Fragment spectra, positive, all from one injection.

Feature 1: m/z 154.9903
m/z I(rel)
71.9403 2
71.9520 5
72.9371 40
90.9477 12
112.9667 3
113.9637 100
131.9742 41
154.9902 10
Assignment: Likely inorganic or metal-containing ion. Estimated probability 0.80. RT = 301 s

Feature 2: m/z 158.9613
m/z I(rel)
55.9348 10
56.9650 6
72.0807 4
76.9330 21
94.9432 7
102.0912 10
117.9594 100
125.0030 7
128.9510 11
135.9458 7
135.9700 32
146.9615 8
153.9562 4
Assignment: Likely inorganic or metal-containing ion. Estimated probability 0.80. RT = 286 s

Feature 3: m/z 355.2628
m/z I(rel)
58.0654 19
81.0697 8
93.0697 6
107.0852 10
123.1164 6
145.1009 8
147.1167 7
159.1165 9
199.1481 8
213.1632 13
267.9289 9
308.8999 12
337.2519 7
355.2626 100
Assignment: The ion is C24H35O2+. Likely class: Steroids and steroid derivatives. May be an in-source fragment. Estimated probability 0.99. RT = 291 s.
Fragment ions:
  81.0697 C6H9+
  93.0697 C7H9+
  107.0852 C8H11+
  123.1164 C9H15+
  145.1009 C11H13+
  147.1167 C11H15+
  159.1165 C12H15+
  199.1481 C15H19+
  213.1632 C16H21+
  337.2519 C24H33O+ loss of H2O
  355.2626 precursor

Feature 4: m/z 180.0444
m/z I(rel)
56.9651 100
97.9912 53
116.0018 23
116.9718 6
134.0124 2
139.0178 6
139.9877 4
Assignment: Probably not a sample metabolite as such: calcium adduct ion, CaC6H10N3O+. Estimated probability 0.94. RT = 285 s

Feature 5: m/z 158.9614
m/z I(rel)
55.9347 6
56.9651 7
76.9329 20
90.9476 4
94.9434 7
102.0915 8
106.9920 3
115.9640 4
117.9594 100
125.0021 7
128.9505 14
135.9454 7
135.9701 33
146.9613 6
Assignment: Likely inorganic or metal-containing ion. Estimated probability 0.80. RT = 292 s

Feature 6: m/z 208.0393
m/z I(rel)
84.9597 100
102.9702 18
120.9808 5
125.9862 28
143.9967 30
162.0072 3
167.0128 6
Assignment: Probably not a sample metabolite as such: calcium adduct ion, CaC7H10N3O2+. Estimated probability 0.80. RT = 295 s

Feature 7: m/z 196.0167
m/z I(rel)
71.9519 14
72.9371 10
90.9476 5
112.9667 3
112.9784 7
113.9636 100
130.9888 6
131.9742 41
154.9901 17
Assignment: Likely inorganic or metal-containing ion. Estimated probability 0.80. RT = 300 s

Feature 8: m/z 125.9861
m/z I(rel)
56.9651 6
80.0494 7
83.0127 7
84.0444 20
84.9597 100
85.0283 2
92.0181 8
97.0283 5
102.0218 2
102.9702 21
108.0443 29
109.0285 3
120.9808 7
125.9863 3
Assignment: Probably not a sample metabolite as such: calcium adduct ion, CaC3H4NO2+. Estimated probability 0.65. RT = 289 s

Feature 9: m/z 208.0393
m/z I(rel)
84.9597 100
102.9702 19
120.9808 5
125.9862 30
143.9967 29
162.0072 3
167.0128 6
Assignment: Probably not a sample metabolite as such: calcium adduct ion, CaC7H10N3O2+. Estimated probability 0.80. RT = 287 s

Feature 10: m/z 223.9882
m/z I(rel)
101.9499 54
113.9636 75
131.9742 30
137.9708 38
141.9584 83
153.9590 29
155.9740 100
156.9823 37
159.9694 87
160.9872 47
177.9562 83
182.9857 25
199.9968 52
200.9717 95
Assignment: Likely inorganic or metal-containing ion. Estimated probability 0.80. RT = 292 s

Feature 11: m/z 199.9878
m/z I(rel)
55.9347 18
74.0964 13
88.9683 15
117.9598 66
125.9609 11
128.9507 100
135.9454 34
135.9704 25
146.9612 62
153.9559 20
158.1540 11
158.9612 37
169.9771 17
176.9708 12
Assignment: Likely inorganic or metal-containing ion. Estimated probability 0.80. RT = 287 s

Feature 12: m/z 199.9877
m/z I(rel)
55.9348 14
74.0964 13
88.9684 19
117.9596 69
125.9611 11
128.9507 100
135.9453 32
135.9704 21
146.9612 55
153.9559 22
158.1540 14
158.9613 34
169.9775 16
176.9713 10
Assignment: Likely inorganic or metal-containing ion. Estimated probability 0.80. RT = 293 s

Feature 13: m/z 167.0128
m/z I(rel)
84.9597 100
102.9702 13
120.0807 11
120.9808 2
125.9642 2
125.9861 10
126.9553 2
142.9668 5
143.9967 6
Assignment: Probably not a sample metabolite as such: calcium adduct ion, CaC5H7N2O2+. Estimated probability 0.86. RT = 291 s

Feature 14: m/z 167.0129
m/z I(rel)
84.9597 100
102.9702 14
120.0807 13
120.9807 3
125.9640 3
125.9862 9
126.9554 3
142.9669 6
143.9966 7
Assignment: Probably not a sample metabolite as such: calcium adduct ion, CaC5H7N2O2+. Estimated probability 0.86. RT = 297 s

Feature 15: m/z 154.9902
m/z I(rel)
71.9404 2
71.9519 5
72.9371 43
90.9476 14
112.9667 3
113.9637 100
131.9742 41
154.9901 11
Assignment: Likely inorganic or metal-containing ion. Estimated probability 0.80. RT = 294 s

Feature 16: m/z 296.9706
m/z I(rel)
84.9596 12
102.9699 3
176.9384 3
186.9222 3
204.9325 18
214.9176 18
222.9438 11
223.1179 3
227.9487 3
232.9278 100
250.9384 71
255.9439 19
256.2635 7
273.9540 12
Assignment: Likely inorganic or metal-containing ion. Estimated probability 0.80. RT = 295 s

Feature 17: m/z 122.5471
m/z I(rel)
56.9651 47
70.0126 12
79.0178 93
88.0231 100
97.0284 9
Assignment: No confident match or formula. RT = 295 s

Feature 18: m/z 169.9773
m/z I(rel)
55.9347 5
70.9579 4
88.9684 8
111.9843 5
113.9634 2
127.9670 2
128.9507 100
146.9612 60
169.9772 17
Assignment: Likely inorganic or metal-containing ion. Estimated probability 0.80. RT = 291 s

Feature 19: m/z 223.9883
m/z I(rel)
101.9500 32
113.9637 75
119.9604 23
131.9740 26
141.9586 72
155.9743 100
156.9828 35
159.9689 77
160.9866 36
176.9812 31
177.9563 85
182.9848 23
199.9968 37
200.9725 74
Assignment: Likely inorganic or metal-containing ion. Estimated probability 0.80. RT = 298 s

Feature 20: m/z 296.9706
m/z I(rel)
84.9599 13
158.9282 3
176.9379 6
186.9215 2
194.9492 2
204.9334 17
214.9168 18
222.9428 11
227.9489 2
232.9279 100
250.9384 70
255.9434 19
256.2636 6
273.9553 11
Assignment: Likely inorganic or metal-containing ion. Estimated probability 0.80. RT = 302 s

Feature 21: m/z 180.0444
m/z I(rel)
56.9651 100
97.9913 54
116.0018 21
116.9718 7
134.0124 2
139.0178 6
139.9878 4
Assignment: Probably not a sample metabolite as such: calcium adduct ion, CaC6H10N3O+. Estimated probability 0.94. RT = 297 s

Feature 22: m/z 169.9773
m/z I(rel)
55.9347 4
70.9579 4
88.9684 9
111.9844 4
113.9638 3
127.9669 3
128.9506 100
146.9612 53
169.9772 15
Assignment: Likely inorganic or metal-containing ion. Estimated probability 0.80. RT = 297 s

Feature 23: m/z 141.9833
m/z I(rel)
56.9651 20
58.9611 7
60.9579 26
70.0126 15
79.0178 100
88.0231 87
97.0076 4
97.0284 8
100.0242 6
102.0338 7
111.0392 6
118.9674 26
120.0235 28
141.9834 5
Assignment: Low-mass fragments fit 79.0178 C5H3O+. RT = 290 s

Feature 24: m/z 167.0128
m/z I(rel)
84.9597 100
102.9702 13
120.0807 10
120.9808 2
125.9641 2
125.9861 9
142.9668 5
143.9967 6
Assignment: Probably not a sample metabolite as such: calcium adduct ion, CaC5H7N2O2+. Estimated probability 0.86. RT = 286 s

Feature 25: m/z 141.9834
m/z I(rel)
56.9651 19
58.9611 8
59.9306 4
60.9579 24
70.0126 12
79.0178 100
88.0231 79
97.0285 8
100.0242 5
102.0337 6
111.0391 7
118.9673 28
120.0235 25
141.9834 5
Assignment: Low-mass fragments fit 79.0178 C5H3O+. RT = 296 s

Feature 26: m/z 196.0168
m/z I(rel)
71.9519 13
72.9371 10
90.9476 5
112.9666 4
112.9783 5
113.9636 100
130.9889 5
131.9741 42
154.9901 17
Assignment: Likely inorganic or metal-containing ion. Estimated probability 0.80. RT = 287 s

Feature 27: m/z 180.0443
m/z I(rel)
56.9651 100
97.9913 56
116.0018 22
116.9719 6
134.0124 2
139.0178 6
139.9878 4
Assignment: Probably not a sample metabolite as such: calcium adduct ion, CaC6H10N3O+. Estimated probability 0.94. RT = 291 s

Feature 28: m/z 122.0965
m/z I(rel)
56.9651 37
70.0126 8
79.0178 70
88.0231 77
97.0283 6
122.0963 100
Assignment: Best ion formula, uncertain: C8H12N+. The call may need more than this one scan. Some main peaks are unassigned, so the spectrum may be mixed. RT = 299 s

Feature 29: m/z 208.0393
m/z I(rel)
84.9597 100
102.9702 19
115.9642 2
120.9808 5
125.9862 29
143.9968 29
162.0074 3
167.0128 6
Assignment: Probably not a sample metabolite as such: calcium adduct ion, CaC7H10N3O2+. Estimated probability 0.80. RT = 301 s

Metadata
Species named by the depositors: Mammalia
Mass spectrometer: Q Exactive
Method: LC-MS/MS, Q Exactive, DDA
Extract: 50% methanol
Material: in vitro digested food
Dataset: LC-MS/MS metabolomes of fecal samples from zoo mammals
Keywords: Feces
Repository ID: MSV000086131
